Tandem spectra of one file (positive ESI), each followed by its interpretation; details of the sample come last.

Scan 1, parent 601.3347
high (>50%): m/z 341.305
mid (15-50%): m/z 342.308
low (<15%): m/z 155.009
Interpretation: Probably LPI 18:0, C27H53O12P, as [M+H]+. Estimated probability 0.78. It comes off at 440 s.
Fragment ions: m/z 341.305 C21H41O3+; m/z 155.009 C3H8O5P+

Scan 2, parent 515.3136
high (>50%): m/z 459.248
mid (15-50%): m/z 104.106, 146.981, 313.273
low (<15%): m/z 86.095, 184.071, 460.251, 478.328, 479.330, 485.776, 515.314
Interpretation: Neutral losses: C4H8 to 459.248. By mass alone: 104.106 C5H14NO+, 86.095 C5H12N+. It comes off at 421 s.

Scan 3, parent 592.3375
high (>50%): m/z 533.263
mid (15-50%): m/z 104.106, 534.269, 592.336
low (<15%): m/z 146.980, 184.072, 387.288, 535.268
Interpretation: A weak lead: LPC 22:5, C30H52NO7P, [M+Na]+. Estimated probability 0.55. It comes off at 428 s.
Fragment ions: m/z 592.336 precursor; m/z 533.263 C27H43NaO7P+; m/z 387.288 C25H39O3+; m/z 104.106 C5H14NO+

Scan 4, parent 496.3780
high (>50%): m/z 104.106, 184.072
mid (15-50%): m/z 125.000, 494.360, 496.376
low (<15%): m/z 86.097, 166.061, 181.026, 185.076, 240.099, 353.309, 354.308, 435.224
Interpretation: Probably LPC O-17:0, C25H54NO6P, as [M+H]+. Estimated probability 0.76. It comes off at 446 s.
Fragment ions: m/z 496.376 precursor; m/z 240.099 C8H19NO5P+; m/z 184.072 C5H15NO4P+; m/z 166.061 C5H13NO3P+; m/z 104.106 C5H14NO+; m/z 86.097 C5H12N+

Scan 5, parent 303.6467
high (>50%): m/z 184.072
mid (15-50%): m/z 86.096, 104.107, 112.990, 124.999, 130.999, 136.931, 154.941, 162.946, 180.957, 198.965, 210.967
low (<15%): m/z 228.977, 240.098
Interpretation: By mass alone: 86.096 C5H12N+. It comes off at 410 s.

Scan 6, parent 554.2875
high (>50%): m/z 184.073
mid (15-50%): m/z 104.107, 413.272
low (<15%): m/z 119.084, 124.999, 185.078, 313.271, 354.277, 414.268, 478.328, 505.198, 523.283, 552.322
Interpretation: Ion formula probably C28H45NO8P+. This ion alone may not settle the call. Estimated probability 0.52. It comes off at 420 s.
Fragment ions: m/z 354.277 C24H36NO+; m/z 313.271 C19H37O3+; m/z 184.073 C5H15NO4P+; m/z 124.999 C2H6O4P+; m/z 104.107 C5H14NO+

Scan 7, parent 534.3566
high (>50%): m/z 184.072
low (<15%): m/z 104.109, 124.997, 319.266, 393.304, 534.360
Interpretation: A weak lead: LPC 19:2, C27H52NO7P, [M+H]+. Estimated probability 0.82. It comes off at 426 s.
Fragment ions: m/z 184.072 C5H15NO4P+

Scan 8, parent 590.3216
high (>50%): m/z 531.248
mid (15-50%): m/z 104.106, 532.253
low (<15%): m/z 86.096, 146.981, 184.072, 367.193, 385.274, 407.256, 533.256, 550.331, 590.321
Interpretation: A weak lead: LPC 22:6, C30H50NO7P, [M+Na]+. Estimated probability 0.63. It comes off at 410 s.
Fragment ions: m/z 590.321 precursor; m/z 531.248 C27H41NaO7P+; m/z 407.256 C27H35O3+; m/z 146.981 C2H5NaO4P+; m/z 104.106 C5H14NO+; m/z 86.096 C5H12N+

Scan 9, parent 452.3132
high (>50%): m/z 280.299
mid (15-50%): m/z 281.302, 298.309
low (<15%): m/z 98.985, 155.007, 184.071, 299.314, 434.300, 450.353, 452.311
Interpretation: A weak lead: LPE O-17:1, C22H46NO6P, [M+H]+. Estimated probability 0.63. It comes off at 443 s.
Fragment ions: m/z 452.311 precursor; m/z 434.300 C22H45NO5P+; m/z 298.309 C19H40NO+; m/z 280.299 C19H38N+; m/z 184.071 C5H15NO4P+

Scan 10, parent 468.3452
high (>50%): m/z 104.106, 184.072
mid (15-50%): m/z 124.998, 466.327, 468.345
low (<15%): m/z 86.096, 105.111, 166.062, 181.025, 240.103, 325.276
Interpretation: A weak lead: LPC O-15:0, C23H50NO6P, [M+H]+. Estimated probability 0.61. It comes off at 413 s.
Fragment ions: m/z 468.345 precursor; m/z 184.072 C5H15NO4P+; m/z 181.025 C5H10O5P+; m/z 166.062 C5H13NO3P+; m/z 124.998 C2H6O4P+; m/z 104.106 C5H14NO+; m/z 86.096 C5H12N+

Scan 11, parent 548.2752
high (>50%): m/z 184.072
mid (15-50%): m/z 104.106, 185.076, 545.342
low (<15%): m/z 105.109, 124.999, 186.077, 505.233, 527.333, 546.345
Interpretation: Ion formula C27H44NNaO7P+; adduct and structure open. Likely class: Glycerophospholipids. This scan alone may not settle the call. Estimated probability 0.93. It comes off at 408 s.
Fragment ions: m/z 104.106 C5H14NO+

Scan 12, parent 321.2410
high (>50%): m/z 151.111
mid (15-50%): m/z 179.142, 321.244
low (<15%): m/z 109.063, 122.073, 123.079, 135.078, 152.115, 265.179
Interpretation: C20H33O3+; most likely C20H32O3 as [M+H]+. No structure assigned. Estimated probability 0.88. It comes off at 428 s.
Fragment ions: m/z 265.179 C16H25O3+; m/z 179.142 C12H19O+; m/z 151.111 C10H15O+; m/z 123.079 C8H11O+
Structure candidates for C20H32O3 [M+H]+, most likely first: 11-(3,4-dimethyl-5-propylfuran-2-yl)undec-10-enoic acid, CCCc1oc(C=CCCCCCCCCC(=O)O)c(C)c1C (0.42); something else (0.58)

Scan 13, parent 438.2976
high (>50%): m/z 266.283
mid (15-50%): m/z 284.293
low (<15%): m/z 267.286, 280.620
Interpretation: C21H45NO6P+; most likely C21H44NO6P as [M+H]+. No structure assigned. Likely class: Glycerophospholipids. Estimated probability 0.97. It comes off at 431 s.
Fragment ions: m/z 284.293 C18H38NO+; m/z 266.283 C18H36N+

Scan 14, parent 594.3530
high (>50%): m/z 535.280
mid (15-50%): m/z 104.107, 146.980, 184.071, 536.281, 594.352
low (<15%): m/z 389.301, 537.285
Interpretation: Ion formula probably C30H54NNaO7P+. It comes off at 438 s.

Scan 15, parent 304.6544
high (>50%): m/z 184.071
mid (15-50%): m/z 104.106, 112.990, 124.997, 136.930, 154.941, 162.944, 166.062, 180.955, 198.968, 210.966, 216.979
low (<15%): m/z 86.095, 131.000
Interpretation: By mass alone: 104.106 C5H14NO+, 86.095 C5H12N+. It comes off at 427 s.

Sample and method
Source given for the study: food metagenome
Acquired on: maXis
Extract: ethanol
Method: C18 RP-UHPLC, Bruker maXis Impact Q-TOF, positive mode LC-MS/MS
Material: food and beverage
Title: Global Foodomics dataset 3500
Keywords: food
MassIVE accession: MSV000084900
